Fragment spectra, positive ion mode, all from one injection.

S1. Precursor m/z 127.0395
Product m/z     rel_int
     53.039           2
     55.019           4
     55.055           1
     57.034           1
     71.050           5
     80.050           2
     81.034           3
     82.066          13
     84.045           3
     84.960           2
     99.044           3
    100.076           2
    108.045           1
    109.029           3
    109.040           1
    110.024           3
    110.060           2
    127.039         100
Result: Ion formula probably C6H7O3+. Eluted at 141 s.

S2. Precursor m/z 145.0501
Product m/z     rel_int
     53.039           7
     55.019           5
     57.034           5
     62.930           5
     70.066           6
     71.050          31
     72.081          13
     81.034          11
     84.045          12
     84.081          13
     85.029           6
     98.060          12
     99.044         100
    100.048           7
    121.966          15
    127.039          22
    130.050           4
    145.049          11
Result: Precursor loses H2O to 127.039, CH2O2 to 99.044, CH2O2 + H2O to 81.034, C2H2O3 to 71.050. Small ions: 99.044 C5H7O2+, 85.029 C4H5O2+, 84.045 C4H6NO+, 81.034 C5H5O+, 71.050 C4H7O+, 53.039 C4H5+. Eluted at 142 s.

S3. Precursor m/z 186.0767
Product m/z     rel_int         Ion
     55.055          29     C4H7+
     67.055          24     C5H7+
     69.070          22     C5H9+
     70.066          24    C4H8N+
     81.070          30     C6H9+
     83.086          32    C6H11+
     84.045          53   C4H6NO+
     85.029          80   C4H5O2+
     86.097          31 C5H12N+ (loss of C3O4)
    109.101          18
    112.076          17 C6H10NO+ (loss of C2H2O3)
    114.055          81 C5H8NO2+ (loss of C3H4O2)
    126.055         100 C6H8NO2+ (loss of C2H4O2)
    140.070          30 C7H10NO2+ (loss of CH2O2)
    140.107          53
    140.143          53
    146.060          20
    186.076          36
Result: Ion formula probably C8H12NO4+. This scan alone may not settle the call. (p = 0.87). Eluted at 143 s.

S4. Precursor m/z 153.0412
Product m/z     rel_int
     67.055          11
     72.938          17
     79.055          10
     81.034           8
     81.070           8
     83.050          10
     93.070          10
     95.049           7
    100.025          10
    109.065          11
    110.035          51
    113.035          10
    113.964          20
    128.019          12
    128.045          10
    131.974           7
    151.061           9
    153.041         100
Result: Ion formula probably C5H5N4O2+. This scan alone may not settle the call. Eluted at 144 s.

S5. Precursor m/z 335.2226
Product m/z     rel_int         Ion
     55.055          46     C4H7+
     67.055          57     C5H7+
     69.070          47     C5H9+
     79.055          60     C6H7+
     81.070          71     C6H9+
     83.050          41    C5H7O+
     91.055          69     C7H7+
     93.070          54     C7H9+
     95.050          40    C6H7O+
     95.086          46    C7H11+
    104.053          41
    105.070          55     C8H9+
    109.101          41    C8H13+
    111.044          37   C6H7O2+
    119.086          47    C9H11+
    164.074          42
    255.064          79
    335.222         100 C20H31O4+ (precursor)
Result: Ion formula probably C20H31O4+. (p = 0.87). Eluted at 148 s.

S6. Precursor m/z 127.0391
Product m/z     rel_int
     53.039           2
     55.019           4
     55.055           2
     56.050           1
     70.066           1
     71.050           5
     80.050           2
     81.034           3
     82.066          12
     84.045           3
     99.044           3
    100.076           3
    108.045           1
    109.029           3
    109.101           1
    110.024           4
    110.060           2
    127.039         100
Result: Ion formula probably C6H7O3+. Eluted at 152 s.

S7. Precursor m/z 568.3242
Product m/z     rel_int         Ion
     58.066           4
     59.074           3
     60.081           9   C3H10N+
     71.073           3
     86.097          33   C5H12N+
    104.107          48  C5H14NO+
    105.111           3
    125.000          18  C2H6O4P+
    184.073         100 C5H15NO4P+
    185.077           5
    480.235           3
    568.323           5 C26H51NO10P+ (precursor)
Result: Tentatively the lipid PC 18:1;O2 (C26H50NO10P, [M+H]+). (p = 0.66). Eluted at 158 s.

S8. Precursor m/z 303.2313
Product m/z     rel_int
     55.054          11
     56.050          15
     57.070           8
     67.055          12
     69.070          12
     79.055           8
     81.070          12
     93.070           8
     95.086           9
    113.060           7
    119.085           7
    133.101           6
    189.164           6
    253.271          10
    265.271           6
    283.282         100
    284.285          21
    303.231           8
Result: Ion formula probably C20H31O2+. Much of the strong signal is not assigned to this ion. Eluted at 168 s.

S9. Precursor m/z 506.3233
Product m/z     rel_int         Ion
     60.081          13   C3H10N+
     67.055           5     C5H7+
     71.073           5
     79.055           3
     81.070           4     C6H9+
     86.097          45   C5H12N+
     87.100           3
     88.040           8  C3H6NO2+
     95.086           4
     98.984           4
    104.107          75  C5H14NO+
    105.111           4
    125.000          26  C2H6O4P+
    146.982           5
    184.073         100 C5H15NO4P+
    185.076           6
    488.312           4 C25H47NO6P+ (loss of H2O)
    506.323          21 C25H49NO7P+ (precursor)
Result: Ion C25H49NO7P+, likely [M+H]+ of C25H48NO7P; structure open. Likely class: Glycerophospholipids. (p = 0.96). Eluted at 171 s.

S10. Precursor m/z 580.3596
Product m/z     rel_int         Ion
     60.081           7   C3H10N+
     71.073           3
     86.097          35   C5H12N+
     98.984           3
    104.107           3
    125.000          23  C2H6O4P+
    184.073         100 C5H15NO4P+
    185.077           5
    580.359          11 C28H55NO9P+ (precursor)
Result: Ion C28H55NO9P+, likely [M+H]+ of C28H54NO9P; structure open. Likely class: Glycerophospholipids. (p = 0.79). Eluted at 178 s.

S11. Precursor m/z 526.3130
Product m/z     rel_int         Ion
     57.071          41     C4H9+
     60.045          16   C2H6NO+
     71.086          28    C5H11+
     81.070          12     C6H9+
     85.102          14    C6H13+
     86.097          29   C5H12N+
     88.040          91  C3H6NO2+
     95.086          17    C7H11+
     98.984          45    H4O4P+
    104.107          54  C5H14NO+
    106.050          38  C3H8NO3+
    125.000          15  C2H6O4P+
    155.010          34  C3H8O5P+
    184.073          54 C5H15NO4P+
    341.304         100 C21H41O3+
    342.307          21
    354.300          12 C21H40NO3+
    421.270          23 C21H42O6P+
Result: Tentatively the lipid LPS 18:0 (C24H48NO9P, [M+H]+). (p = 0.91). Eluted at 191 s.

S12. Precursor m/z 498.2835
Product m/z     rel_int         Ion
     57.071          19     C4H9+
     60.081          18   C3H10N+
     71.086          10    C5H11+
     85.102           8    C6H13+
     86.097          54   C5H12N+
     88.040          31  C3H6NO2+
     98.984          19    H4O4P+
    104.107         100  C5H14NO+
    105.111           9
    106.050          13  C3H8NO3+
    125.000          31  C2H6O4P+
    155.010          11  C3H8O5P+
    184.073          95 C5H15NO4P+
    185.077          12
    313.273          40
    314.277           8
    393.240          11 C19H38O6P+
    496.338          25
Result: Tentatively the lipid LPS 16:0 (C22H44NO9P, [M+H]+). (p = 0.68). Eluted at 197 s.

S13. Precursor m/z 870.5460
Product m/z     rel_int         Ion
     71.073           4
     86.097          37   C5H12N+
     98.984           4    H4O4P+
    104.107           3
    125.000          24  C2H6O4P+
    184.073         100 C5H15NO4P+
    185.077           4
Result: Ion formula probably C46H81NO12P+. Likely class: Glycerophospholipids. (p = 0.76). Eluted at 201 s.
Possible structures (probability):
- CCCCCC(O)C=CC1C(=O)CC(O)C1CCCCCCC(=O)OC(COC(=O)CCCCCCCCc1oc(CCC)c(C)c1C)COP(=O)(O)OCC[N+](C)(C)C as [M+H]+ 0.15
- CCCCCC(O)C=CC1C(=O)CC(O)C1CCCCCCC(=O)OCC(COP(=O)(O)OCC[N+](C)(C)C)OC(=O)CCCCCCCCc1oc(CCC)c(C)c1C as [M+H]+ 0.08
- CCC=CCC(C=CC1C2CC(OO2)C1CC=CCCCC(=O)OC(COC(=O)CCCCCCCC=CCCCCCCCC)COP(=O)([O-])OCC[N+](C)(C)C)OO as [M+H]+ 0.03
- not listed 0.74

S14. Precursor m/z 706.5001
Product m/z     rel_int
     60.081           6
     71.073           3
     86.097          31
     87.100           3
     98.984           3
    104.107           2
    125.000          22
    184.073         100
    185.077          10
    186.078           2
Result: Small ions: 86.097 C5H12N+, 60.081 C3H10N+. Eluted at 201 s.

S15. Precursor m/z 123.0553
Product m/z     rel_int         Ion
     78.034           1 C5H4N+ (loss of CH3NO)
     80.050          18 C5H6N+ (loss of HNCO)
     81.053           1
     81.070           1
     83.061           2
     95.049           1
     96.045           7 C5H6NO+ (loss of HCN)
    105.070           3
    106.029           2 C6H4NO+ (loss of NH3)
    107.061           1
    112.039           1
    123.055         100 C6H7N2O+ (precursor)
Result: [M+H]+ of C6H6N2O; best candidate, uncertain: Nicotinamide, NC(=O)c1cccnc1. Likely class: Pyridines and derivatives. (p = 0.58). Eluted at 202 s.
Possible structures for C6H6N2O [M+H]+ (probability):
- Nicotinamide, NC(=O)c1cccnc1 0.58
- not listed 0.42

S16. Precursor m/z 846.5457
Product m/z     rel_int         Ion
     60.081           6   C3H10N+
     71.074           3
     86.097          31   C5H12N+
     98.985           3
    104.107           2
    125.000          21  C2H6O4P+
    184.073         100 C5H15NO4P+
    185.077           5
Result: Tentatively the lipid PC 36:4;O4 (C44H80NO12P, [M+H]+). (p = 0.51). Eluted at 204 s.

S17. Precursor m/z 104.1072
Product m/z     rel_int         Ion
     56.050           2 C3H6N+ (loss of C2H8O)
     57.034           1 C3H5O+ (loss of C2H9N)
     58.066          17 C3H8N+ (loss of C2H6O)
     60.045          15 C2H6NO+ (loss of C3H8)
     60.081          22 C3H10N+ (loss of C2H4O)
     61.011           2
     69.034           1
     79.055           2
     85.029           6
     86.032           1
     86.060           2
     87.044           4
     88.040           2
     95.049           1
    102.055           2
    102.092           2
    102.128           1
    104.107         100 C5H14NO+ (precursor)
Result: Ion formula probably C5H14NO+. Possibly formed in the source. (p = 0.83). Eluted at 204 s.

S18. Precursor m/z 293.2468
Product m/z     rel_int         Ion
     55.055          16     C4H7+
     67.055          82     C5H7+
     69.070          16     C5H9+
     79.055          19     C6H7+
     81.070         100     C6H9+
     83.086          10    C6H11+
     91.055          13     C7H7+
     93.070          23     C7H9+
     95.086          75    C7H11+
    107.086          18    C8H11+
    109.101          40    C8H13+
    121.101          12    C9H13+
    123.117          24    C9H15+
    131.085          12   C10H11+
    137.132          12   C10H17+
    195.117           9
    261.220          10
    293.248          16 C19H33O2+ (precursor)
Result: Tentatively the lipid FA 18:3 methyl ester (C19H32O2, [M+H]+). (p = 0.83). Eluted at 207 s.

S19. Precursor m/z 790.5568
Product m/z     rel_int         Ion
     60.081           6   C3H10N+
     71.073           3
     86.097          29   C5H12N+
     87.100           2
     98.984           3
    104.107           3
    125.000          19  C2H6O4P+
    184.073         100 C5H15NO4P+
    185.077           8
Result: Tentatively the lipid PC 34:2;O2 (C42H80NO10P, [M+H]+). (p = 0.64). Eluted at 208 s.

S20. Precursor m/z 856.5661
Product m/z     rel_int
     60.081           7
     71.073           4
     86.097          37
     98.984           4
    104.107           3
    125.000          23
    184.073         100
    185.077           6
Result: Small ions: 86.097 C5H12N+, 60.081 C3H10N+. Eluted at 209 s.

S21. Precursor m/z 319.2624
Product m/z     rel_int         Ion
     67.055          28     C5H7+
     79.055          25     C6H7+
     81.070          35     C6H9+
     91.055          19     C7H7+
     93.070          39     C7H9+
     95.086          28    C7H11+
    105.070          20     C8H9+
    107.086          21    C8H11+
    119.085          21    C9H11+
    121.101          29    C9H13+
    133.101          17   C10H13+
    135.117          14   C10H15+
    147.117          14   C11H15+
    161.132          11   C12H17+
    245.226          10
    269.226          13 C20H29+ (loss of CH6O2)
    287.236          23
    319.262         100 C21H35O2+ (precursor)
Result: Tentatively the lipid FA 20:3;O methyl ester (C21H36O3, [M+H-H2O]+). (p = 0.74). Eluted at 210 s.

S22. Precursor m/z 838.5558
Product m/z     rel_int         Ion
     60.081           6   C3H10N+
     71.073           4
     86.097          34   C5H12N+
     98.984           3
    104.107           2
    125.000          20
    184.073         100
    185.077           5
Result: Ion formula probably C44H82NNaO10P+. Likely class: Glycerophospholipids. This ion alone may not settle the call. (p = 0.78). Eluted at 210 s.

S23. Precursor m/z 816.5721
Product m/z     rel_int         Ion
     60.081           6   C3H10N+
     71.073           3
     86.097          31   C5H12N+
     87.100           2
     98.984           4
    104.107           2
    125.000          23  C2H6O4P+
    184.073         100 C5H15NO4P+
    185.077           8
Result: Ion formula probably C44H83NO10P+. Likely class: Glycerophospholipids. (p = 0.81). Eluted at 212 s.

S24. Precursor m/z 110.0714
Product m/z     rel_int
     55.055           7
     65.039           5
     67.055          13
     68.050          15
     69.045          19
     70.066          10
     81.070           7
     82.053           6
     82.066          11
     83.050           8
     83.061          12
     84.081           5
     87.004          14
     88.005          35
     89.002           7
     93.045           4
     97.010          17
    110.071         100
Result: Ion formula C5H8N3+; adduct and structure open. Eluted at 214 s.

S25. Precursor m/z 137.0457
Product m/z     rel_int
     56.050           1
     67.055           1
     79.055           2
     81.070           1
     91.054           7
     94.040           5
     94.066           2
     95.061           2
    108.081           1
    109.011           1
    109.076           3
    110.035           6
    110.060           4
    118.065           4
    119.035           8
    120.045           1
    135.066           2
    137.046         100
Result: Ion C5H5N4O+, likely [M+H]+ of C5H4N4O; structure open. Eluted at 214 s.

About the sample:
Organism or sample type: Mus musculus
MS platform: Q Exactive Plus
Material: liver
Method: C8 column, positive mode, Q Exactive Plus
Time: 17 days after infection
Treatment: infected, carnitine
Health: acute Chagas disease
Strain: C3H/HeJ
Study: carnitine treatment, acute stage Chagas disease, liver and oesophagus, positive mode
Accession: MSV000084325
